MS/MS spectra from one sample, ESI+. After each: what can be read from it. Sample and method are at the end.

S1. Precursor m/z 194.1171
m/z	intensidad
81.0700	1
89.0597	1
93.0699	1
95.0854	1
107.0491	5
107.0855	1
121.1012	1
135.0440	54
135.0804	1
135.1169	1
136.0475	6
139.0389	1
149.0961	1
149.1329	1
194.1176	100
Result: Not annotated. Retention 502 s.

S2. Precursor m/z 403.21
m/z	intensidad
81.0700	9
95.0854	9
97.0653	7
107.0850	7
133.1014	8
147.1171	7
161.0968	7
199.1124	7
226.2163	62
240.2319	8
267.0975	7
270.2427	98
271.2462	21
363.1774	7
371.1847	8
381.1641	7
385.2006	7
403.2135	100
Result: By mass alone: 133.1014 C10H13+, 95.0854 C7H11+, 81.0700 C6H9+. Retention 497 s.

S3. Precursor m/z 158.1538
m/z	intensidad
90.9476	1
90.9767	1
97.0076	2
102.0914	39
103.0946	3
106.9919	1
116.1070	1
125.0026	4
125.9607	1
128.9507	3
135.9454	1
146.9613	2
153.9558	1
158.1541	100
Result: No confident match or formula. Retention 487 s.

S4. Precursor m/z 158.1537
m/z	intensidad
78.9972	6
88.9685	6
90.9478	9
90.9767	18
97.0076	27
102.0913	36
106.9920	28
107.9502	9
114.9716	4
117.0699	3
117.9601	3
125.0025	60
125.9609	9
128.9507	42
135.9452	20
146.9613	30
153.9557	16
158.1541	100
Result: No annotation. Retention 502 s.

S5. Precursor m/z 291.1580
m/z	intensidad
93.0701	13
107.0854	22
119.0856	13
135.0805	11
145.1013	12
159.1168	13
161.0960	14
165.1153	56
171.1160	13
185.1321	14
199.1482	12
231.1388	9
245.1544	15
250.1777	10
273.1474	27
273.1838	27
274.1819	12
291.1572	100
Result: By mass alone: 119.0856 C9H11+, 107.0854 C8H11+, 93.0701 C7H9+. Retention 492 s.

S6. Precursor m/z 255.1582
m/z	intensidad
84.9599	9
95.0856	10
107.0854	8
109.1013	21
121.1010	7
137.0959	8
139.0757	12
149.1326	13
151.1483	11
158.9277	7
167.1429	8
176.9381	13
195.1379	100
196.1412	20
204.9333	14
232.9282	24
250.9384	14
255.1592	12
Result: By mass alone: 151.1483 C11H19+, 149.1326 C11H17+, 109.1013 C8H13+. Retention 500 s.

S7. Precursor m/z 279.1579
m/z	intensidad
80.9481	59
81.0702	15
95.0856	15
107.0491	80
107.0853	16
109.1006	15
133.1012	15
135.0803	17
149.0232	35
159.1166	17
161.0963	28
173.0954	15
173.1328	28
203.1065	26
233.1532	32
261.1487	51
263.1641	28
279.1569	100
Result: By mass alone: 173.1328 C13H17+, 159.1166 C12H15+, 107.0853 C8H11+. Retention 489 s.

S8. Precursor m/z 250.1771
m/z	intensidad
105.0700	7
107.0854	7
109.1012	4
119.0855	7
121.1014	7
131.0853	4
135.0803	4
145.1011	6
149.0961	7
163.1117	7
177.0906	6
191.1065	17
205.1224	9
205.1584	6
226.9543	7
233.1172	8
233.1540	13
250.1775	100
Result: By mass alone: 109.1012 C8H13+. Retention 493 s.

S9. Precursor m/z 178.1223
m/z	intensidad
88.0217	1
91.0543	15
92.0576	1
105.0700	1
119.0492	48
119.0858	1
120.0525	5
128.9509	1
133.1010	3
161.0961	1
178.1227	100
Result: By mass alone: 133.1010 C10H13+, 91.0543 C7H7+. Often a marker: 91.0543 (benzyl or tropylium); isomers are possible. Retention 493 s.

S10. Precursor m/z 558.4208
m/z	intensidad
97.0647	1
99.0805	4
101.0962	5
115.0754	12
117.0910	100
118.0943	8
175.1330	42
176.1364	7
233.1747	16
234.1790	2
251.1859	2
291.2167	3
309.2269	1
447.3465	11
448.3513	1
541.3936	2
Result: Not annotated. Retention 503 s.

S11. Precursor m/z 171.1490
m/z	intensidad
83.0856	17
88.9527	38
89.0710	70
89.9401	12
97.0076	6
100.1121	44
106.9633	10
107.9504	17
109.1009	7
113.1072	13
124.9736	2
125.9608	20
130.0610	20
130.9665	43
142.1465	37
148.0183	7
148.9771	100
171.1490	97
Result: By mass alone: 100.1121 C6H14N+, 89.0710 C3H9N2O+, 83.0856 C6H11+. Retention 490 s.

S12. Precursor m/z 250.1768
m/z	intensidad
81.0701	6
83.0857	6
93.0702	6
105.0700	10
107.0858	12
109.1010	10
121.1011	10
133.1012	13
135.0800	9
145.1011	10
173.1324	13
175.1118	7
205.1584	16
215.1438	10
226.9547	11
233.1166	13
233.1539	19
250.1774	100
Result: By mass alone: 109.1010 C8H13+, 83.0857 C6H11+, 81.0701 C6H9+. Retention 498 s.

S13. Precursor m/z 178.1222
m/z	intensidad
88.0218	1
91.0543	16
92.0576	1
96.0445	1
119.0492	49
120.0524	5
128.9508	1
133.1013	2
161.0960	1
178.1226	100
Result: By mass alone: 91.0543 C7H7+. Often a marker: 91.0543 (benzyl or tropylium); isomers are possible. Retention 505 s.

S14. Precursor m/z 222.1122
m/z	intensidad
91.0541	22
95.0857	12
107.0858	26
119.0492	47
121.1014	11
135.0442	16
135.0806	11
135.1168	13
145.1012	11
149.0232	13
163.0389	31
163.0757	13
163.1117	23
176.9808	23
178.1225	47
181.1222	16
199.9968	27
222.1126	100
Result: By mass alone: 135.1168 C10H15+, 107.0858 C8H11+, 91.0541 C7H7+. Often a marker: 91.0541 (benzyl or tropylium); isomers are possible. Retention 497 s.

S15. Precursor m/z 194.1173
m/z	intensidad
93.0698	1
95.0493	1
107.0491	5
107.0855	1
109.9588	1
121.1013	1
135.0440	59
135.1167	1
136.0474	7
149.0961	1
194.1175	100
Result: Unassigned. Retention 495 s.

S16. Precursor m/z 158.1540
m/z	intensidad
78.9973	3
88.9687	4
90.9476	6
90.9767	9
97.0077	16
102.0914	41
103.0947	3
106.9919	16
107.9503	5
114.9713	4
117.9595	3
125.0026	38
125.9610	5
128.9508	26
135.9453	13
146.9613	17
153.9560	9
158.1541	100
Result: Not annotated. Retention 493 s.

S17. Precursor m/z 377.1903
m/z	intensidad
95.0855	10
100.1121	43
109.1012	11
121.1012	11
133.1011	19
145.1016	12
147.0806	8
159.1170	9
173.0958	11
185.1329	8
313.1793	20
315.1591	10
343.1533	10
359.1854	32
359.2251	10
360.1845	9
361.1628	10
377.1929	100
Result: By mass alone: 145.1016 C11H13+, 133.1011 C10H13+, 100.1121 C6H14N+. Retention 486 s.

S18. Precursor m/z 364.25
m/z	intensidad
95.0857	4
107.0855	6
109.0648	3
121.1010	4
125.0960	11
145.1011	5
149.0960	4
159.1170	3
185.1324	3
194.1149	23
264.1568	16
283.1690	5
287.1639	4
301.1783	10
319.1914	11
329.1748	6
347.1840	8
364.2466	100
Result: By mass alone: 145.1011 C11H13+, 107.0855 C8H11+, 95.0857 C7H11+. Retention 504 s.

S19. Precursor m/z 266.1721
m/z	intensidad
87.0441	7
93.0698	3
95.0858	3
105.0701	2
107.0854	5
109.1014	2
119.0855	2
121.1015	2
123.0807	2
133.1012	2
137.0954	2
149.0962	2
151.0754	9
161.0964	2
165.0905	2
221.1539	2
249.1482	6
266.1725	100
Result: By mass alone: 109.1014 C8H13+, 95.0858 C7H11+, 87.0441 C4H7O2+. Retention 501 s.

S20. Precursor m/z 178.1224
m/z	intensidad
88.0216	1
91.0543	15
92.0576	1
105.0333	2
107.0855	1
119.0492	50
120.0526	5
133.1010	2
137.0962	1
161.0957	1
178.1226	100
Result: By mass alone: 91.0543 C7H7+. Often a marker: 91.0543 (benzyl or tropylium); isomers are possible. Retention 487 s.

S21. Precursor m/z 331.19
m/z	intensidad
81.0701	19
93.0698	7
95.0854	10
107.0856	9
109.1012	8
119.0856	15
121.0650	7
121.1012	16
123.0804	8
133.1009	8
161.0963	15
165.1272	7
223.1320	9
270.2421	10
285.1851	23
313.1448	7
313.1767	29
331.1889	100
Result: By mass alone: 121.1012 C9H13+, 119.0856 C9H11+, 81.0701 C6H9+. Retention 491 s.

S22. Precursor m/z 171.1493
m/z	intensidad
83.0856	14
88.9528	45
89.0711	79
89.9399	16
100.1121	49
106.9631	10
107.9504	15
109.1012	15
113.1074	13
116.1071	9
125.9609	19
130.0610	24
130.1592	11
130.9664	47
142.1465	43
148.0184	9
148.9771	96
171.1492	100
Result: By mass alone: 109.1012 C8H13+, 100.1121 C6H14N+, 89.0711 C3H9N2O+. Retention 496 s.

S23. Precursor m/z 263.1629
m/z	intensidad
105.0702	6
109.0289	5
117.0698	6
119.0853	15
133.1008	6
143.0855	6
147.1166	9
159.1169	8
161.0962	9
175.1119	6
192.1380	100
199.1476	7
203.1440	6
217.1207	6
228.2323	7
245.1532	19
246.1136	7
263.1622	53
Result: By mass alone: 159.1169 C12H15+, 147.1166 C11H15+, 119.0853 C9H11+. Retention 505 s.

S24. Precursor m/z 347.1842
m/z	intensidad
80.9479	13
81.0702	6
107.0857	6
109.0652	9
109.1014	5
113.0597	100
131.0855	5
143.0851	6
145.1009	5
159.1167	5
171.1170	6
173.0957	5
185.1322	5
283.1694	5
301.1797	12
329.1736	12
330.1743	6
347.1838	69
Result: By mass alone: 109.0652 C7H9O+, 107.0857 C8H11+, 81.0702 C6H9+. Retention 504 s.

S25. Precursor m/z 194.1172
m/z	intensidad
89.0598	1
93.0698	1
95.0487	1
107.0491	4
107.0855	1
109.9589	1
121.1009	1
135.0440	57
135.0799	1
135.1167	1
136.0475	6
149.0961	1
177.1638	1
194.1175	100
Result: No annotation. Retention 490 s.

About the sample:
Source given for the study: environmental samples
Mass spectrometer: Q Exactive
Preparation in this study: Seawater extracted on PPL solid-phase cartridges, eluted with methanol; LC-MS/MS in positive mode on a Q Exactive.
Material: seawater dissolved organic matter
Method: positive mode
Extract: PPL solid-phase extraction
Project: Marine DOM Hawaii K-Bay Survey
Repository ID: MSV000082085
